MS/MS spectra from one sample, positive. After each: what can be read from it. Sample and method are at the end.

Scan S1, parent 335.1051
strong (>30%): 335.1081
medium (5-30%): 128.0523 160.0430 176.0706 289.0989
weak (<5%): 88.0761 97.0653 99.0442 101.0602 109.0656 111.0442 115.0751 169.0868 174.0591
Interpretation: The ion is C16H19N2O4S+. Likely class: Peptidomimetics. Observed at 8.1 min. CE 30.
Fragment ions: 88.0761: C4H10NO+; 97.0653: C6H9O+; 99.0442: C5H7O2+; 101.0602: C5H9O2+; 109.0656: C7H9O+; 111.0442: C6H7O2+; 115.0751: C6H11O2+; 128.0523: C6H10NS+; 160.0430: C6H10NO2S+; 169.0868: C9H13O3+; 174.0591: C7H12NO2S+; 176.0706: C10H10NO2+; 335.1081: precursor

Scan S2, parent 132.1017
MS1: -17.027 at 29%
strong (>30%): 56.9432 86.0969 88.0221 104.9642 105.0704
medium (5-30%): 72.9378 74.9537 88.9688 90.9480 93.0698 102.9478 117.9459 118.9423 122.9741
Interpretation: [M+H]+ of C6H13NO2; a weak lead is Leucine, CC(C)CC(N)C(=O)O or something close to it. Much of the strong signal is not assigned to this ion. Observed at 8.1 min. CE 30.

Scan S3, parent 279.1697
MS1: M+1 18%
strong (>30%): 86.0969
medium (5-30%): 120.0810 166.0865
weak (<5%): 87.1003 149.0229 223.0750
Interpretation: [M+H]+ of C15H22N2O3; a weak lead is H-Leu-Phe-OH, CC(C)CC(N)C(=O)NC(Cc1ccccc1)C(=O)O or something close to it. Likely class: Carboxylic acids and derivatives. Observed at 8.1 min. CE 30.
Possible structures for C15H22N2O3 [M+H]+ (probability): H-Leu-Phe-OH, CC(C)CC(N)C(=O)NC(Cc1ccccc1)C(=O)O (52%); H-Ile-Phe, CCC(C)C(N)C(=O)NC(Cc1ccccc1)C(=O)O (6%); something else (42%)
Fragment ions: 86.0969: C5H12N+; 120.0810: C8H10N+; 149.0229: C8H5O3+; 166.0865: C9H12NO2+

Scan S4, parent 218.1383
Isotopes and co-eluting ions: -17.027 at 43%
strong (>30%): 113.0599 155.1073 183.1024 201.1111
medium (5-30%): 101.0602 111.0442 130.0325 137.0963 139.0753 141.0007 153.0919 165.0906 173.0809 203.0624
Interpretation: Likely formula C10H16O4 ([M+NH4]+, ion C10H20NO4+). Observed at 8.0 min. CE 30.
Possible structures for C10H16O4 [M+NH4]+ (probability): Camphoric acid, CC1(C(=O)O)CCC(C(=O)O)C1(C)C (36%); 5,7-dioxodecanoic acid, CCCC(=O)CC(=O)CCCC(=O)O (5%); 2-[1-(carboxymethyl)cyclohexyl]acetic acid, O=C(O)CC1(CC(=O)O)CCCCC1 (3%); something else (56%)
Fragment ions: 101.0602: C5H9O2+; 111.0442: C6H7O2+; 113.0599: C6H9O2+; 137.0963: C9H13O+; 139.0753: C8H11O2+; 153.0919: C9H13O2+; 155.1073: C9H15O2+; 165.0906: C10H13O2+; 173.0809: C8H13O4+; 183.1024: C10H15O3+

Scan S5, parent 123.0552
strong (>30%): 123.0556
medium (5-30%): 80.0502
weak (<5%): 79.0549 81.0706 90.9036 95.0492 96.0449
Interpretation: [M+H]+ of C6H6N2O; probably Nicotinamide, NC(=O)c1cccnc1 or a near isomer. Likely class: Pyridines and derivatives. Observed at 8.1 min. CE 30.
Possible structures for C6H6N2O [M+H]+ (probability): Nicotinamide, NC(=O)c1cccnc1 (44%); Isonicotinamide, NC(=O)c1ccncc1 (5%); something else (51%)
Fragment ions: 80.0502: C5H6N+; 96.0449: C5H6NO+; 123.0556: precursor

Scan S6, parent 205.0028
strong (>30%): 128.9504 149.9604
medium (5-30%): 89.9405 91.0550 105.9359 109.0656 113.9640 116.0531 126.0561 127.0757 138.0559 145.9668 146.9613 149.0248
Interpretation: Reads as inorganic or metal-containing ion. Observed at 8.2 min. CE 30.

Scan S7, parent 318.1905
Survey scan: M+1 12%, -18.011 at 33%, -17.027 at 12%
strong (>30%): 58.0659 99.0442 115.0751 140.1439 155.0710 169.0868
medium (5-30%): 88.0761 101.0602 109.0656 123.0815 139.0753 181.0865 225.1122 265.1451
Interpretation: Best ion formula, uncertain: C15H28NO6+. Observed at 8.1 min. CE 30.
Possible structures for C15H27NO6 [M+H]+ (probability): CC1(C)OC2OC(COCCCN)C3OC(C)(C)OC3C2O1 (12%); something else (88%)
Fragment ions: 58.0659: C3H8N+; 88.0761: C4H10NO+; 99.0442: C5H7O2+; 101.0602: C5H9O2+; 109.0656: C7H9O+; 115.0751: C6H11O2+; 123.0815: C8H11O+; 139.0753: C8H11O2+; 140.1439: C9H18N+; 155.0710: C8H11O3+; 169.0868: C9H13O3+; 225.1122: C12H17O4+; 265.1451: C15H21O4+

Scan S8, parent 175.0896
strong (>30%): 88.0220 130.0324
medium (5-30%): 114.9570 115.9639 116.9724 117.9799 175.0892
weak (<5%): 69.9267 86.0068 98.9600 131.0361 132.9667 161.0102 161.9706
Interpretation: Likely formula C7H14N2OS ([M+H]+, ion C7H15N2OS+). Observed at 8.1 min. CE 30.
Possible structures for C7H14N2OS [M+H]+ (probability): N,N-dimethylmorpholine-4-carbothioamide, CN(C)C(=S)N1CCOCC1 (37%); something else (63%)
Fragment ions: 88.0220: C3H6NS+; 130.0324: C5H8NOS+; 175.0892: precursor

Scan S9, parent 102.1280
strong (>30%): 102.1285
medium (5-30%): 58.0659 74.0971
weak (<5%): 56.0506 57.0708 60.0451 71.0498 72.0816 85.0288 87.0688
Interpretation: [M+H]+ of C6H15N, probably Triethylamine, CCN(CC)CC. Likely class: Organonitrogen compounds. Observed at 8.0 min. CE 30.
Possible structures for C6H15N [M+H]+ (probability): Triethylamine, CCN(CC)CC (76%); something else (24%)
Fragment ions: 57.0708: C4H9+; 58.0659: C3H8N+; 72.0816: C4H10N+; 74.0971: C4H12N+; 102.1285: precursor

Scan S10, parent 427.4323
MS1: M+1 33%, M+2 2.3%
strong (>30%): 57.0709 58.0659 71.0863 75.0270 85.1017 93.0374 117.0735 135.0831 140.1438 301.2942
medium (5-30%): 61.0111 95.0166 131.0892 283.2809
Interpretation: Low-mass fragments fit 140.1438 C9H18N+, 85.1017 C6H13+, 71.0863 C5H11+. No formula scored well. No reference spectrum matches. Observed at 8.1 min. CE 30.

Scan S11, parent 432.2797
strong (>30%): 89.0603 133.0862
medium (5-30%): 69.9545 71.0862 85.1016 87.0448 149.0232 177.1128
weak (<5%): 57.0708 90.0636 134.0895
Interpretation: [M+NH4]+ of C18H38O10, probably Nonaethylene glycol, OCCOCCOCCOCCOCCOCCOCCOCCOCCO. Likely class: Organooxygen compounds. Observed at 8.0 min. CE 30.
Possible structures for C18H38O10 [M+NH4]+ (probability): Nonaethylene glycol, OCCOCCOCCOCCOCCOCCOCCOCCOCCO (85%); something else (15%)
Fragment ions: 57.0708: C4H9+; 71.0862: C5H11+; 85.1016: C6H13+; 87.0448: C4H7O2+; 89.0603: C4H9O2+; 133.0862: C6H13O3+; 149.0232: C8H5O3+; 177.1128: C8H17O4+

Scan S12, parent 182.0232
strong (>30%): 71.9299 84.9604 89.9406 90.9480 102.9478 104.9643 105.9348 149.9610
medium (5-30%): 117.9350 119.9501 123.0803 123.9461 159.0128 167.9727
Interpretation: Reads as inorganic or metal-containing ion. Observed at 8.1 min. CE 30.

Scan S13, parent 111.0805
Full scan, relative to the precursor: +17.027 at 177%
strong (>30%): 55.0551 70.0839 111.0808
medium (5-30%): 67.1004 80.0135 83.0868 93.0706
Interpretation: The ion is C7H11O+. This scan alone may not settle the call. Observed at 8.1 min. CE 30.

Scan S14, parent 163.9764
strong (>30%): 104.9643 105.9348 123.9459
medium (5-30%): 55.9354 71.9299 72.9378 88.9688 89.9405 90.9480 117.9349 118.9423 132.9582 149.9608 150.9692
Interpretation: Reads as inorganic or metal-containing ion. Observed at 8.2 min. CE 30.

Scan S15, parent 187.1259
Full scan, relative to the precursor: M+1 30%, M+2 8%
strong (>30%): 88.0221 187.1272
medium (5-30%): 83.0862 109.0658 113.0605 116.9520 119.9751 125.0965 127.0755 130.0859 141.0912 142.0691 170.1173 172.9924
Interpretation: Low-mass fragments fit 83.0862 C6H11+. No formula scored well. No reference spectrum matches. Observed at 8.1 min. CE 30.

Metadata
Organism or sample type: Homo sapiens
MS platform: Agilent 6545 QTOF
Sample: genotype: KDM2B knockdown (shKDM2B); strain: MDA-MB-231; material: breast cancer cells; extract: 80% methanol; chromatography: Reversed phase; Agilent InfityLab Poroshell 120 SB-C18 (100 x 2.1mm, 2.7um)
Project: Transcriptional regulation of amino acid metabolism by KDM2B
